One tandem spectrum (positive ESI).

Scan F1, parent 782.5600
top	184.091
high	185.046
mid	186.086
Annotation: Best ion formula, uncertain: C44H79NO8P+. The selected precursor is its M+2 isotope peak. Eluted at 16.9 min.

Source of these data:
Instrument: LTQ Velos ETD
Sample: method: LC-MS/MS lipidomics positive mode; run type: pooled QC
Data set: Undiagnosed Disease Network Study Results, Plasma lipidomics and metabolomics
